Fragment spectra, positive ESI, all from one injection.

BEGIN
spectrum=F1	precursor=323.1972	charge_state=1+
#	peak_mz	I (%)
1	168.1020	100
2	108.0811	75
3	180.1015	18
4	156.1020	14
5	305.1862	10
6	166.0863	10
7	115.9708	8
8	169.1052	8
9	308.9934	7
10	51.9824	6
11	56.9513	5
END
Neutral losses: H2O to 305.1862. Tentative composition C17H27N2O4+. Estimated probability 0.64. It comes off at 3.4 min.

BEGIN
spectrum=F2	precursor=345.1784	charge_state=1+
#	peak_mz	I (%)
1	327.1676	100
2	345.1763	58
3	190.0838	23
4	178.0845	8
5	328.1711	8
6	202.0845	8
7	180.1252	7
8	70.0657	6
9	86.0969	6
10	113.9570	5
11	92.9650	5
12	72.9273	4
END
Neutral losses: H2O to 327.1676. By mass alone: 86.0969 C5H12N+, 70.0657 C4H8N+. Formula candidates: C17H26N2NaO4+, score 0.28. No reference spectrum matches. It comes off at 3.4 min.

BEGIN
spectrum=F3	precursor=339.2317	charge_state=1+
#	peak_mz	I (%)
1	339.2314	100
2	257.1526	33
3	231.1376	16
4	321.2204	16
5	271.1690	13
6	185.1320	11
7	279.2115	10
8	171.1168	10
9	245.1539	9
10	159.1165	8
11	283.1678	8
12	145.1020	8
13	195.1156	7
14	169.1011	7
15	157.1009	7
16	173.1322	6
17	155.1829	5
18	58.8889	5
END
Neutral losses: C2H4O2 to 279.2115, C5H8 to 271.1690. The ion is C23H31O2+. Estimated probability 0.96. It comes off at 3.6 min.
Structure candidates, most likely first: CC12CCC(O)CC1CCC1C2CC(O)C2(C)C(C3=CC(=O)OC3)CCC12 as [M+H-2H2O]+, p=0.07; Digitoxigenin, CC12CCC(O)CC1CCC1C2CCC2(C)C(C3=CC(=O)OC3)CCC12O as [M+H-2H2O]+, p=0.05; C=C1C=C2CCC3C(=CCC4(C)C3CCC43CCC(=O)O3)C2(C)CC1 as [M+H]+, p=0.04; CC(CC(=O)O)C1CC=C2C3=CCC4CC(O)CCC4(C)C3CC(O)C21C as [M+H-2H2O]+ (in silico), p=0.03; not listed, p=0.81

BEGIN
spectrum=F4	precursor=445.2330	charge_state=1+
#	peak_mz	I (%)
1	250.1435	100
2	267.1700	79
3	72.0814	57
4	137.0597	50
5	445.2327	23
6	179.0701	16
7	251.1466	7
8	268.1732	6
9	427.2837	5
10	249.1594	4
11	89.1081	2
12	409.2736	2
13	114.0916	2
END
[M+H]+ of C24H32N2O6; best candidate, uncertain: JBIR-94, COc1cc(CCC(=O)NCCCCNC(=O)CCc2ccc(O)c(OC)c2)ccc1O. Likely class: Phenols. Estimated probability 0.70. It comes off at 3.4 min.
Structure candidates for C24H32N2O6 [M+H]+, most likely first: JBIR-94, COc1cc(CCC(=O)NCCCCNC(=O)CCc2ccc(O)c(OC)c2)ccc1O, p=0.70; not listed, p=0.30

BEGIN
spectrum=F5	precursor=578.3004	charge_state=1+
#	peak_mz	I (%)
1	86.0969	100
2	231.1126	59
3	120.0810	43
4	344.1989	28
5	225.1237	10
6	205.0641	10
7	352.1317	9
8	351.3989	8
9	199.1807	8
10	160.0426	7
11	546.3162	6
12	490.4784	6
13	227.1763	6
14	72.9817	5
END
Tentative composition C28H44N5O6S+. Estimated probability 0.65. It comes off at 3.4 min.

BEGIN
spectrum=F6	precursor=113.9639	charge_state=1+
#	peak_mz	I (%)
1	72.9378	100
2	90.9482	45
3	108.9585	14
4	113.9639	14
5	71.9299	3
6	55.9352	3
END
Likely iron adduct ion: FeC2H4NO+. Estimated probability 0.97. It comes off at 3.5 min.

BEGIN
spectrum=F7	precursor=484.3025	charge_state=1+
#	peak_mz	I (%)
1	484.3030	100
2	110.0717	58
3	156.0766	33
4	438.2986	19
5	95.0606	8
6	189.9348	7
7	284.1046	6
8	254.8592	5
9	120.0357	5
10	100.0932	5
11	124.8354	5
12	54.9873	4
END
Neutral losses: CH2O2 to 438.2986. C24H42N3O7+; most likely C24H41N3O7 as [M+H]+. No structure assigned. Likely class: Carboxylic acids and derivatives. Estimated probability 0.80. It comes off at 3.4 min.
Structure candidates for C24H41N3O7 [M+H]+, most likely first: CC(CCCCCCCCCC(=O)NC(Cc1cnc[nH]1)C(=O)O)OC1OC(C)C(O)CC1O (in silico), p=0.11; not listed, p=0.89

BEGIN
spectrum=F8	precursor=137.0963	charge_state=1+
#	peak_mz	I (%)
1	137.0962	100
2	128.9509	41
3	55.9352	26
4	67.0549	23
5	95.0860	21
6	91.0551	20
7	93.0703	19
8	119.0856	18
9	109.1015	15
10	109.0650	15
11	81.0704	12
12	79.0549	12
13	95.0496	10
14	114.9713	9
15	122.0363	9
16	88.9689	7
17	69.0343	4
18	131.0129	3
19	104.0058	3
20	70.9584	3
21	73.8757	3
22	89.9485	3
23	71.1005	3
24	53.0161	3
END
Neutral losses: H2O to 119.0856, CO to 109.1015, C2H2O to 95.0860, C2H6O to 91.0551. The ion is C9H13O+. Estimated probability 1.00. It comes off at 3.3 min.

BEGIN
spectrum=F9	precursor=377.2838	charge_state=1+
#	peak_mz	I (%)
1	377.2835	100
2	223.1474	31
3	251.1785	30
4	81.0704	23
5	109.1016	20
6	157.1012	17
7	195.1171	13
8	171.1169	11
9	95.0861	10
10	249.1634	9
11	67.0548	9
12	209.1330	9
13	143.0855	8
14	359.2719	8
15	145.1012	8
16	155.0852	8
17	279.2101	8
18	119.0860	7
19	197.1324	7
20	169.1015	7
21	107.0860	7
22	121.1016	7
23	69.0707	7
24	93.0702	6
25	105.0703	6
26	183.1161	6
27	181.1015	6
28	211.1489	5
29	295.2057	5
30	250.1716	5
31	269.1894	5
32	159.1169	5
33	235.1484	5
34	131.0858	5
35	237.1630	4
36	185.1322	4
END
By mass alone: 171.1169 C13H15+, 157.1012 C12H13+, 109.1016 C8H13+, 95.0861 C7H11+, 81.0704 C6H9+. Formula: undetermined. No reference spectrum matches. It comes off at 3.4 min.

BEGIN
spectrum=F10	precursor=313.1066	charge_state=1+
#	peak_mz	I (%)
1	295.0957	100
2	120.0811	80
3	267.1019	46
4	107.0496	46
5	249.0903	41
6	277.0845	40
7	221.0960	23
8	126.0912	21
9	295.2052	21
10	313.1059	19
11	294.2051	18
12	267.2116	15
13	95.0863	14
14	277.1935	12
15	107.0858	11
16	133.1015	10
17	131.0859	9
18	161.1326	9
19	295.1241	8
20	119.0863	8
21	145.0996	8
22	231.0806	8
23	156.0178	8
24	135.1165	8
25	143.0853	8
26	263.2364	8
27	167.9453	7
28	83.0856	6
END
Neutral losses: H2O to 295.0957, CH2O2 to 267.1019, CH2O2 + H2O to 249.0903. By mass alone: 126.0912 C7H12NO+, 120.0811 C8H10N+, 107.0858 C8H11+, 107.0496 C7H7O+, 95.0863 C7H11+. Possible markers: 120.0811 (phenylalanine immonium). Formula: undetermined. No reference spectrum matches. It comes off at 3.4 min.

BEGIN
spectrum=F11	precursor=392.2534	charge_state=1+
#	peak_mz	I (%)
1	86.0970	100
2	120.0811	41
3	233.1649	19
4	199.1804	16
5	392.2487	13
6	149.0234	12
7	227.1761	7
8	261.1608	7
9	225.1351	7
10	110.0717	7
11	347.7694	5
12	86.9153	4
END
Tentatively Leu-Leu-Phe, CC(C)CC(N)C(=O)NC(CC(C)C)C(=O)NC(Cc1ccccc1)C(=O)O or a related isomer (C21H33N3O4, [M+H]+). Likely class: Polypeptides. Estimated probability 0.52. It comes off at 3.3 min.
Structure candidates for C21H33N3O4 [M+H]+, most likely first: Leu-Leu-Phe, CC(C)CC(N)C(=O)NC(CC(C)C)C(=O)NC(Cc1ccccc1)C(=O)O, p=0.21; Ile-Leu-Phe, CCC(C)C(N)C(=O)NC(CC(C)C)C(=O)NC(Cc1ccccc1)C(=O)O, p=0.05; Leu-Ile-Phe, CCC(C)C(NC(=O)C(N)CC(C)C)C(=O)NC(Cc1ccccc1)C(=O)O, p=0.05; Ile-Ile-Phe, CCC(C)C(N)C(=O)NC(C(=O)NC(Cc1ccccc1)C(=O)O)C(C)CC, p=0.04; not listed, p=0.65

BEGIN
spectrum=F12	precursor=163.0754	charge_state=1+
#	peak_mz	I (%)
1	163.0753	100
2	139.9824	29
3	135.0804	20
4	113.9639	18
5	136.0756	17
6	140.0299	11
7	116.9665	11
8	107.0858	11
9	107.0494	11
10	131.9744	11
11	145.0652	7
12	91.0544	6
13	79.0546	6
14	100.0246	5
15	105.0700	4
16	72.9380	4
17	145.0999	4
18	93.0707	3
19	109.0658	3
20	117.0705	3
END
Neutral losses: H2O to 145.0652, CO to 135.0804, CH2O2 to 117.0705. The ion is C10H11O2+. It comes off at 3.3 min.

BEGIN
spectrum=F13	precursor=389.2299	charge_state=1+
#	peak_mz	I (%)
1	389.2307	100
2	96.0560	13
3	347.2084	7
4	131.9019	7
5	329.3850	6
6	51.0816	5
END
Tentative composition C21H34NaO5+. This scan alone may not settle the call. It comes off at 3.3 min.

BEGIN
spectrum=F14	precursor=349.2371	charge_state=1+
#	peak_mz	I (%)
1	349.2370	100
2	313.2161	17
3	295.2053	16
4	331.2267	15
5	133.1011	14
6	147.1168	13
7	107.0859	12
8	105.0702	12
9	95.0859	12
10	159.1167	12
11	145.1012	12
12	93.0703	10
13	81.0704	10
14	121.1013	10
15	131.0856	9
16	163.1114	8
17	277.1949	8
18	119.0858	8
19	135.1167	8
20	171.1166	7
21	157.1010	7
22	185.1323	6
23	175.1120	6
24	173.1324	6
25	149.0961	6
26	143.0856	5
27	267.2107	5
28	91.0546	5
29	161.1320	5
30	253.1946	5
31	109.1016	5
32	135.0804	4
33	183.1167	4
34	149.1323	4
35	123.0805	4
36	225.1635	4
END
Neutral losses: H2O to 331.2267, 2 H2O to 313.2161, 3 H2O to 295.2053. Tentatively Alfadolone, CC12CC(=O)C3C(CCC4CC(O)CCC43C)C1CCC2C(=O)CO or a related isomer (C21H32O4, [M+H]+). Estimated probability 0.68. It comes off at 3.6 min.
Structure candidates for C21H32O4 [M+H]+, most likely first: Alfadolone, CC12CC(=O)C3C(CCC4CC(O)CCC43C)C1CCC2C(=O)CO, p=0.29; CC(=O)C1(O)CCC2C3CCC4CC(O)CCC4(C)C3C(=O)CC21C, p=0.20; CC(=O)C1CCC2C3CCC4CC(O)C(O)CC4(C)C3C(=O)CC12C, p=0.07; not listed, p=0.44

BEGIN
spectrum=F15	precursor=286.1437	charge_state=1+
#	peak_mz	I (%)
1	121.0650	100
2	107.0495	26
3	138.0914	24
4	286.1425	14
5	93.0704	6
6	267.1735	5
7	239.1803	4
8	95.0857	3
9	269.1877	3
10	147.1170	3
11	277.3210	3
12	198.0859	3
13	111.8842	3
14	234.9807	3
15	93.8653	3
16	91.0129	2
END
[M+H]+ of C17H19NO3, probably 3-(4-hydroxyphenyl)-N-[2-(4-hydroxyphenyl)ethyl]propanamide, O=C(CCc1ccc(O)cc1)NCCc1ccc(O)cc1. Estimated probability 0.71. It comes off at 3.3 min.
Structure candidates for C17H19NO3 [M+H]+, most likely first: 3-(4-hydroxyphenyl)-N-[2-(4-hydroxyphenyl)ethyl]propanamide, O=C(CCc1ccc(O)cc1)NCCc1ccc(O)cc1, p=0.71; not listed, p=0.29

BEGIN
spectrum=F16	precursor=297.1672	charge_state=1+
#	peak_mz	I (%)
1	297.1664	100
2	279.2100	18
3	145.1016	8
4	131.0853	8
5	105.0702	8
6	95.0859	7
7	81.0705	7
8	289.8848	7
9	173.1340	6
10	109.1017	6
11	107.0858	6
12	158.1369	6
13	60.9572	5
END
Tentative composition C14H26NaO5+. The call may need more than this one scan. Estimated probability 0.72. It comes off at 3.4 min.

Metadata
Organism: Rattus norvegicus
Acquired on: Q Exactive
Study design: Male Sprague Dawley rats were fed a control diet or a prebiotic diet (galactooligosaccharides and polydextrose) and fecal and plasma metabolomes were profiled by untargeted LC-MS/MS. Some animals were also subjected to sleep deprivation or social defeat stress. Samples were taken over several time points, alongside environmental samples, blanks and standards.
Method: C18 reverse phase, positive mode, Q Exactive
Strain: Sprague Dawley
Sleep: sleep deprivation
Latitude and longitude as deposited: 42.06 N, 87.67 W
Material: feces
Time: time point 4
Extract: methanol-water methanol-water (1:1)
Treatment: control diet
Dataset: ONR Primary - Stool and Plasma
Accession: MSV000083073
